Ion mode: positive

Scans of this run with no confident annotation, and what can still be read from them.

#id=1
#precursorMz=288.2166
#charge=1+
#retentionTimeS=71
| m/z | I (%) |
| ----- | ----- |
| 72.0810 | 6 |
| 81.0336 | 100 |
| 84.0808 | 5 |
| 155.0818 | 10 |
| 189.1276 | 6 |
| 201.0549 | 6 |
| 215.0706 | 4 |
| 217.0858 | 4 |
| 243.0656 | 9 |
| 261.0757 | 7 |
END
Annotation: Best ion formula, uncertain: C15H30NO4+. Estimated probability 0.83.
Peak formulas, by exact mass: 72.0810 C4H10N+; 81.0336 C5H5O+; 84.0808 C5H10N+; 189.1276 C13H17O+ (C2H13NO3 lost)

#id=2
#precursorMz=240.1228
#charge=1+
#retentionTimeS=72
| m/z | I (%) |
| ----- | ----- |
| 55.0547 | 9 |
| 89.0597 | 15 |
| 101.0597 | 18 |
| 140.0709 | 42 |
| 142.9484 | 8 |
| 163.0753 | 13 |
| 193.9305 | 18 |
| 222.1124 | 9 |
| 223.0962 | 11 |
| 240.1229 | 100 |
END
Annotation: Best ion formula, uncertain: C12H18NO4+. Estimated probability 0.87.
Peak formulas, by exact mass: 55.0547 C4H7+; 89.0597 C4H9O2+; 101.0597 C5H9O2+; 140.0709 C7H10NO2+; 163.0753 C10H11O2+ (C2H7NO2 lost); 222.1124 C12H16NO3+ (H2O lost); 223.0962 C12H15O4+ (NH3 lost); 240.1229 C12H18NO4+ precursor

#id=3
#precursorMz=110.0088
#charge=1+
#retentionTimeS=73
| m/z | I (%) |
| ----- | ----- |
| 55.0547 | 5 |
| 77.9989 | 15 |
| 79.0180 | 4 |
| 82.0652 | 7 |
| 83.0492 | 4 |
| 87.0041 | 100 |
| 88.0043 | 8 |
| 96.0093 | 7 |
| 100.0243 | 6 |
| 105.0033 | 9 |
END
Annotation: Probably not a sample metabolite as such: magnesium adduct ion, MgC3H4NO2+. Estimated probability 0.94.

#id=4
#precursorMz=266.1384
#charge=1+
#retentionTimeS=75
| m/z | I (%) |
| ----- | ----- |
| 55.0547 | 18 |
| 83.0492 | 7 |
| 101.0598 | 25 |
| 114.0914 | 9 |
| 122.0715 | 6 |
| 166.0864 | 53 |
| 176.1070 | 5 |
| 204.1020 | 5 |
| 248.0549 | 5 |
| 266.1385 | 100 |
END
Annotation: Best ion formula, uncertain: C14H20NO4+. Estimated probability 0.83.
Peak formulas, by exact mass: 55.0547 C4H7+; 83.0492 C5H7O+; 101.0598 C5H9O2+; 114.0914 C6H12NO+; 166.0864 C9H12NO2+; 176.1070 C11H14NO+ (C3H6O3 lost); 204.1020 C12H14NO2+ (C2H6O2 lost); 266.1385 C14H20NO4+ precursor

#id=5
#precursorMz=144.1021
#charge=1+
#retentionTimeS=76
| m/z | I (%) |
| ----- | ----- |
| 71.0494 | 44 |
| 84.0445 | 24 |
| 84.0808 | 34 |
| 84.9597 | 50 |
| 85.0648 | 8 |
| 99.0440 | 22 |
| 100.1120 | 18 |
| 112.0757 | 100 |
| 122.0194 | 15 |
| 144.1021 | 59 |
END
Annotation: Best ion formula, uncertain: C7H14NO2+. Estimated probability 0.81.
Peak formulas, by exact mass: 71.0494 C4H7O+ (C3H7NO lost); 84.0445 C4H6NO+ (C3H8O lost); 84.0808 C5H10N+ (C2H4O2 lost); 85.0648 C5H9O+ (C2H5NO lost); 99.0440 C5H7O2+ (C2H7N lost); 100.1120 C6H14N+ (CO2 lost); 112.0757 C6H10NO+ (CH4O lost); 144.1021 C7H14NO2+ precursor

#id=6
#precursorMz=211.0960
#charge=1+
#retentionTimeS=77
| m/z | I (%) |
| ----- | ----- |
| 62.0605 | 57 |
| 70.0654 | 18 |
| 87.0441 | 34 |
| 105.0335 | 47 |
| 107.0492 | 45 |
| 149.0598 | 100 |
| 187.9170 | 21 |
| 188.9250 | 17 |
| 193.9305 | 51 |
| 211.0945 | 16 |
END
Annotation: By mass alone: 107.0492 C7H7O+, 87.0441 C4H7O2+, 70.0654 C4H8N+, 62.0605 C2H8NO+. Often a marker: 70.0654 (proline immonium); isomers are possible.

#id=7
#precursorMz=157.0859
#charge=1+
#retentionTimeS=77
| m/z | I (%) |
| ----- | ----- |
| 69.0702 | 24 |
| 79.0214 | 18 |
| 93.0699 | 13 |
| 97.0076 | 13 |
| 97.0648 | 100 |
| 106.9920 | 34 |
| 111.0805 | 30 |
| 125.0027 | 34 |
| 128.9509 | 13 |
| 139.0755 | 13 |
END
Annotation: Ion C8H13O3+, likely [M+H]+ of C8H12O3; structure open. Estimated probability 0.75.
Peak formulas, by exact mass: 69.0702 C5H9+ (C3H4O3 lost); 93.0699 C7H9+ (CH2O2 + H2O lost); 97.0648 C6H9O+ (C2H4O2 lost); 111.0805 C7H11O+ (CH2O2 lost); 139.0755 C8H11O2+ (H2O lost)

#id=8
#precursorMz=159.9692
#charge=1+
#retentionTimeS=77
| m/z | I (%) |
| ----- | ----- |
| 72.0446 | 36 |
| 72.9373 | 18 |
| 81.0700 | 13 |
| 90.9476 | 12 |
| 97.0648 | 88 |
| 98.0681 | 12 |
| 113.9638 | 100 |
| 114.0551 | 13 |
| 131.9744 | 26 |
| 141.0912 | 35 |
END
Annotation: Reads as inorganic or metal-containing ion. Estimated probability 0.80.

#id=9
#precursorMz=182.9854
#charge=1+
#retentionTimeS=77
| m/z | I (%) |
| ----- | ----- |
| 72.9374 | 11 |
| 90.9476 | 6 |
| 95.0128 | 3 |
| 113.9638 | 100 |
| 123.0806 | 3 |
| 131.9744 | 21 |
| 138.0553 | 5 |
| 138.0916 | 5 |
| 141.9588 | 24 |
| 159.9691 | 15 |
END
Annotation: Reads as inorganic or metal-containing ion. Estimated probability 0.80.

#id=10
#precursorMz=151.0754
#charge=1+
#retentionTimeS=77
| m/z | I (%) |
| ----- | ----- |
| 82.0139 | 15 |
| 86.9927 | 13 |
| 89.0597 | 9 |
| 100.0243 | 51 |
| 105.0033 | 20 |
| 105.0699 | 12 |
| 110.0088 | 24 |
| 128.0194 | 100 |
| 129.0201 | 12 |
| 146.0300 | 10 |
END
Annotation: Composition C9H11O2+; not identified further. Some main peaks are unassigned, so the spectrum may be mixed.

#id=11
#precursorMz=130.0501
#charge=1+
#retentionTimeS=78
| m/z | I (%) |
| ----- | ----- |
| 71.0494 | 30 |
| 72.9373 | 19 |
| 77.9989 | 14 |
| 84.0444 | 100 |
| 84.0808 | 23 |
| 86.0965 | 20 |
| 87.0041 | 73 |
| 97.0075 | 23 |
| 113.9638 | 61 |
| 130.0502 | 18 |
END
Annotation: Ion C5H8NO3+, likely [M+H]+ of C5H7NO3; structure open. Some main peaks are unassigned, so the spectrum may be mixed.

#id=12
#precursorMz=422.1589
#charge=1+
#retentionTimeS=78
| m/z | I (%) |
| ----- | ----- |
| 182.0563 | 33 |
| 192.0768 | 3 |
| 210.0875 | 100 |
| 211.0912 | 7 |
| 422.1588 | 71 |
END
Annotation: [M+H]+ of C19H24ClN5O4; best candidate, uncertain: O=c1n(CCCN2CCN(c3ccc(O)c(Cl)c3)CC2)nc2n1C=CC(O)C2O. Class: Diazinanes. Estimated probability 0.50.
Ranked candidates for C19H24ClN5O4 [M+H]+: O=c1n(CCCN2CCN(c3ccc(O)c(Cl)c3)CC2)nc2n1C=CC(O)C2O, p=50%; not listed, p=50%
Peak formulas, by exact mass: 182.0563 C7H8N3O3+; 210.0875 C9H12N3O3+; 422.1588 C19H25ClN5O4+ precursor

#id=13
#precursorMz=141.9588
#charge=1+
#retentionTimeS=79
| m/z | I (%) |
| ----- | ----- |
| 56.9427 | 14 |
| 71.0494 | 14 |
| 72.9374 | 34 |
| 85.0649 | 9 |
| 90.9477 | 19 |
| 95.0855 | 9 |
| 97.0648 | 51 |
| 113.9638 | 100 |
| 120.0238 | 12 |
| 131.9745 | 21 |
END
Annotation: Probably not a sample metabolite as such: iron adduct ion, FeC3H4NO2+. Estimated probability 0.97.

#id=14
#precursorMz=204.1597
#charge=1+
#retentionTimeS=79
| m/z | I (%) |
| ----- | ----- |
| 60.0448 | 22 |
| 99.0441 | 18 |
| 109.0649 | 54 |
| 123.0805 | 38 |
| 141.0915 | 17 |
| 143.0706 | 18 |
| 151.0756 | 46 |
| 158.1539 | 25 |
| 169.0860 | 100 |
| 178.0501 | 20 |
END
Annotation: Best ion formula, uncertain: C10H22NO3+.

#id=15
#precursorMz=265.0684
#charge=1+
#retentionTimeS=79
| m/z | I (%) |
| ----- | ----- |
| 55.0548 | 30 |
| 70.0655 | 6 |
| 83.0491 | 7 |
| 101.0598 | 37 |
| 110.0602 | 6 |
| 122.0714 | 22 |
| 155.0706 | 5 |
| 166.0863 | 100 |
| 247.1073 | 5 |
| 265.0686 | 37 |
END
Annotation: Best ion formula, uncertain: C11H14NaO6+. This ion alone may not settle the call.

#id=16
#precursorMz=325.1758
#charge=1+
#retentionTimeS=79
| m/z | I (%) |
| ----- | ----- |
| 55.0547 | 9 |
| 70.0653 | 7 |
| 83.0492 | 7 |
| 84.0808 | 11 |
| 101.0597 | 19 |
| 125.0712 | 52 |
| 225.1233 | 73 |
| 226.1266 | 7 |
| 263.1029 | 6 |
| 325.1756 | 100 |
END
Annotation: Ion C16H25N2O5+, likely [M+H]+ of C16H24N2O5; structure open. A better scan would help confirm this. Estimated probability 0.71.
Peak formulas, by exact mass: 55.0547 C4H7+; 70.0653 C4H8N+; 83.0492 C5H7O+; 84.0808 C5H10N+; 101.0597 C5H9O2+; 125.0712 C6H9N2O+; 225.1233 C11H17N2O3+; 263.1029 C13H15N2O4+ (C3H10O lost); 325.1756 C16H25N2O5+ precursor

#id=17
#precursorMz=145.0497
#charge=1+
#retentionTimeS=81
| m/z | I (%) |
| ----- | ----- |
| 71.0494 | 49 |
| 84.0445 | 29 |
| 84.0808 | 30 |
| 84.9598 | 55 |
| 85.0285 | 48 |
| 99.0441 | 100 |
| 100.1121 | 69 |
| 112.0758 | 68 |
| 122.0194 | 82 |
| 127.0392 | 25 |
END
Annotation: Precursor loses H2O to 127.0392, CH2O2 to 99.0441, C2H4O2 to 85.0285, C2H2O3 to 71.0494. By mass alone: 127.0392 C6H7O3+, 99.0441 C5H7O2+, 85.0285 C4H5O2+, 84.0445 C4H6NO+, 71.0494 C4H7O+. Often a marker: 84.0445 (glutamate or glutamine fragment); isomers are possible.

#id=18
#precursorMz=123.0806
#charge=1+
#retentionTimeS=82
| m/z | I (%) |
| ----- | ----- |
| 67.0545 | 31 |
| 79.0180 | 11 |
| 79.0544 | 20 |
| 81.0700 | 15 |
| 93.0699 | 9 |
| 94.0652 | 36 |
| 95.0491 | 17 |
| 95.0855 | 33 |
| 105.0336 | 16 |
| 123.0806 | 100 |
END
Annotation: Ion C8H11O+, likely [M+H]+ of C8H10O; structure open. Estimated probability 0.82.
Peak formulas, by exact mass: 67.0545 C5H7+ (C3H4O lost); 79.0180 C5H3O+ (C3H8 lost); 79.0544 C6H7+ (C2H4O lost); 81.0700 C6H9+ (C2H2O lost); 93.0699 C7H9+ (CH2O lost); 95.0491 C6H7O+ (C2H4 lost); 95.0855 C7H11+ (CO lost); 123.0806 C8H11O+ precursor

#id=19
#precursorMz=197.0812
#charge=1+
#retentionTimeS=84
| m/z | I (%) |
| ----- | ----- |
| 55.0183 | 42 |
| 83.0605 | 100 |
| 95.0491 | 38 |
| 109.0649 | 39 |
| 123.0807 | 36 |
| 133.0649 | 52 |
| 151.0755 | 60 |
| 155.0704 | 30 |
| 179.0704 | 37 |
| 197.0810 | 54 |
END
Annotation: Composition C10H13O4+; not identified further. Estimated probability 1.00.
Peak formulas, by exact mass: 55.0183 C3H3O+; 95.0491 C6H7O+; 109.0649 C7H9O+ (C3H4O3 lost); 123.0807 C8H11O+ (C2H2O3 lost); 133.0649 C9H9O+ (CH2O2 + H2O lost); 151.0755 C9H11O2+ (CH2O2 lost); 155.0704 C8H11O3+ (C2H2O lost); 179.0704 C10H11O3+ (H2O lost); 197.0810 C10H13O4+ precursor

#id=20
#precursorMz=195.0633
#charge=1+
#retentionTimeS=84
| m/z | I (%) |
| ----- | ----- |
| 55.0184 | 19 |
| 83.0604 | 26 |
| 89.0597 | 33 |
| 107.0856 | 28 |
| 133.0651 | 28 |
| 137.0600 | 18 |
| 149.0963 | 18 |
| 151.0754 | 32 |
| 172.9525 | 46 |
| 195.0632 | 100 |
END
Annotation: Composition C8H12NaO4+; not identified further. This ion alone may not settle the call.

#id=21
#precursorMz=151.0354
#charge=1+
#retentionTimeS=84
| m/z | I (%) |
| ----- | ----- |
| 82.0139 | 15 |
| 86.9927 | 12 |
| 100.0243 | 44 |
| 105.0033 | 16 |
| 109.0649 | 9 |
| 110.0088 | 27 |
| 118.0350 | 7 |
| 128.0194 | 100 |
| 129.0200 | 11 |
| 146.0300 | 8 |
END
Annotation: Probably not a sample metabolite as such: magnesium adduct ion, MgC5H7N2O2+. Estimated probability 0.79.

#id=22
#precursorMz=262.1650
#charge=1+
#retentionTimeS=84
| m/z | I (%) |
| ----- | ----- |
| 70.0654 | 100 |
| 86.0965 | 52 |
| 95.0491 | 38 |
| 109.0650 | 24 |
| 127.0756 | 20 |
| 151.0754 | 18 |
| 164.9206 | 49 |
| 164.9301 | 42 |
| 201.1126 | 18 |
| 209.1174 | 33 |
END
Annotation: Best ion formula, uncertain: C12H24NO5+. Estimated probability 0.81.
Peak formulas, by exact mass: 95.0491 C6H7O+; 109.0650 C7H9O+; 127.0756 C7H11O2+; 151.0754 C9H11O2+; 201.1126 C10H17O4+ (C2H7NO lost); 209.1174 C12H17O3+ (2 H2O + NH3 lost)

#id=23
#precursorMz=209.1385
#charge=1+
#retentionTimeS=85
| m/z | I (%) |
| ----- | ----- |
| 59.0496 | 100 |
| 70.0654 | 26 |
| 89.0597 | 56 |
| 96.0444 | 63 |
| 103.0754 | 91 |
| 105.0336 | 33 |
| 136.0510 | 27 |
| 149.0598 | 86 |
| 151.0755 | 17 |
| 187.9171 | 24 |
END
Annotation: By mass alone: 103.0754 C5H11O2+, 96.0444 C5H6NO+, 89.0597 C4H9O2+, 70.0654 C4H8N+, 59.0496 C3H7O+. Often a marker: 89.0597 (polyethylene glycol unit), 70.0654 (proline immonium); isomers are possible.

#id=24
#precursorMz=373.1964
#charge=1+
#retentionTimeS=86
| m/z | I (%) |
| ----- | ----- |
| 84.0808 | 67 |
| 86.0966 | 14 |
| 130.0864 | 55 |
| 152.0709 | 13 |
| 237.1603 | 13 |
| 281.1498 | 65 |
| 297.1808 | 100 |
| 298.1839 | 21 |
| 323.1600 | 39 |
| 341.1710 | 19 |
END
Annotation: Best ion formula, uncertain: C17H29N2O7+. Estimated probability 0.64.
Peak formulas, by exact mass: 84.0808 C5H10N+; 86.0966 C5H12N+; 130.0864 C6H12NO2+; 152.0709 C8H10NO2+; 237.1603 C13H21N2O2+; 281.1498 C14H21N2O4+ (C3H8O3 lost); 297.1808 C15H25N2O4+ (C2H4O3 lost); 323.1600 C16H23N2O5+ (CH6O2 lost); 341.1710 C16H25N2O6+ (CH4O lost)

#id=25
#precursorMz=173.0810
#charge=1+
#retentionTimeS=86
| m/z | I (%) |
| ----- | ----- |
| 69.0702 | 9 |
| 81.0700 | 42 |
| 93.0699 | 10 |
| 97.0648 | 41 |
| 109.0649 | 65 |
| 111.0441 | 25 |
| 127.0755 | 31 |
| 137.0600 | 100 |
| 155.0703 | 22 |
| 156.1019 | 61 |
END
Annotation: Ion C8H13O4+, likely [M+H]+ of C8H12O4; structure open. Estimated probability 0.80.
Peak formulas, by exact mass: 69.0702 C5H9+; 81.0700 C6H9+ (C2H4O4 lost); 93.0699 C7H9+ (CH4O4 lost); 97.0648 C6H9O+ (C2H4O3 lost); 109.0649 C7H9O+ (CH2O2 + H2O lost); 111.0441 C6H7O2+ (C2H6O2 lost); 127.0755 C7H11O2+ (CH2O2 lost); 137.0600 C8H9O2+ (2 H2O lost); 155.0703 C8H11O3+ (H2O lost)

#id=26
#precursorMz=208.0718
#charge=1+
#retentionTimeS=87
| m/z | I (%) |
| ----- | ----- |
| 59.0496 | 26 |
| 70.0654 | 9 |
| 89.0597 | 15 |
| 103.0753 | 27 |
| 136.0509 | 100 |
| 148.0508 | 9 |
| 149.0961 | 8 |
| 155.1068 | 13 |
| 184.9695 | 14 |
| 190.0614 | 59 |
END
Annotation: Best ion formula, uncertain: C9H10N3O3+. The call may need more than this one scan. Estimated probability 0.84.
Ranked candidates for C9H9N3O3 [M+H]+: triazolopropionic acid, O=C(O)CCn1nc2ccccn2c1=O, p=32%; not listed, p=68%
Peak formulas, by exact mass: 59.0496 C3H7O+; 136.0509 C6H6N3O+ (C3H4O2 lost); 148.0508 C7H6N3O+ (C2H4O2 lost); 190.0614 C9H8N3O2+ (H2O lost)

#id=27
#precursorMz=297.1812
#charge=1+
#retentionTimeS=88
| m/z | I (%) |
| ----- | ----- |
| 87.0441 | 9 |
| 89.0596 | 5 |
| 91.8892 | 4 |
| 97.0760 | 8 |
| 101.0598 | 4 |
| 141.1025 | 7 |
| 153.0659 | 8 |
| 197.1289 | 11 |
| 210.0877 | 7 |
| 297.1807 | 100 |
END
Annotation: Ion C15H25N2O4+, likely [M+H]+ of C15H24N2O4; structure open. A better scan would help confirm this. Estimated probability 0.82.
Peak formulas, by exact mass: 87.0441 C4H7O2+; 97.0760 C5H9N2+; 101.0598 C5H9O2+; 141.1025 C7H13N2O+; 153.0659 C7H9N2O2+; 197.1289 C10H17N2O2+; 297.1807 C15H25N2O4+ precursor

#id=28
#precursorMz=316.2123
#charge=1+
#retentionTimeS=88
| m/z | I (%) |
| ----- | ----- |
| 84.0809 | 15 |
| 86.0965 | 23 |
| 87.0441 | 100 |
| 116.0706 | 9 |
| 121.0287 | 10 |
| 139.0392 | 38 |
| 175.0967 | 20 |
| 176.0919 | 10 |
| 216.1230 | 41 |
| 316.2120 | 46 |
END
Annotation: Ion C16H30NO5+, likely [M+H]+ of C16H29NO5; structure open. Estimated probability 0.85.
Ranked candidates for C16H29NO5 [M+H]+: COC(=O)CCC(=O)OCCN1C(C)(C)CC(O)CC1(C)C, p=50%; C=C(CC(=O)OC)OOCCN1C(C)(C)CC(O)CC1(C)C, p=10%; not listed, p=40%
Peak formulas, by exact mass: 84.0809 C5H10N+; 86.0965 C5H12N+; 87.0441 C4H7O2+; 116.0706 C5H10NO2+; 121.0287 C7H5O2+; 139.0392 C7H7O3+; 175.0967 C8H15O4+; 176.0919 C7H14NO4+; 216.1230 C10H18NO4+; 316.2120 C16H30NO5+ precursor

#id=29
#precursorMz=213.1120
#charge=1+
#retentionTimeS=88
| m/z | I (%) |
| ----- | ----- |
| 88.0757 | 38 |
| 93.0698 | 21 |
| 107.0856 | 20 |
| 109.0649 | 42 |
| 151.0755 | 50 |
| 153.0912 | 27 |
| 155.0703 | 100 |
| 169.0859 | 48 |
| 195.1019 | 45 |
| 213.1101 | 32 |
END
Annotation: Precursor loses H2O to 195.1019, C2H4O2 to 153.0912. By mass alone: 155.0703 C8H11O3+, 109.0649 C7H9O+, 107.0856 C8H11+, 93.0698 C7H9+, 88.0757 C4H10NO+.

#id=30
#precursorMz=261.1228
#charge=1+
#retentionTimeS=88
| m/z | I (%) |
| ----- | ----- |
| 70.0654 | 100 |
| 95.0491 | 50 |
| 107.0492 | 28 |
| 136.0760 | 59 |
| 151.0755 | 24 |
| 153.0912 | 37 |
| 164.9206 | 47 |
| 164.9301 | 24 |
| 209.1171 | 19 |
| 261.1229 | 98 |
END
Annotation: Tentatively cyclo(tyrosyl-prolyl), O=C1NC(Cc2ccc(O)cc2)C(=O)N2CCCC12 or a related isomer (C14H16N2O3, [M+H]+). Estimated probability 0.64.
Ranked candidates for C14H16N2O3 [M+H]+: cyclo(tyrosyl-prolyl), O=C1NC(Cc2ccc(O)cc2)C(=O)N2CCCC12, p=64%; O=C1NC2CCCN(C2=O)C1Cc1ccc(O)cc1, p=4%; not listed, p=32%
Peak formulas, by exact mass: 70.0654 C4H8N+; 95.0491 C6H7O+; 107.0492 C7H7O+; 136.0760 C8H10NO+; 151.0755 C9H11O2+; 153.0912 C9H13O2+; 261.1229 C14H17N2O3+ precursor
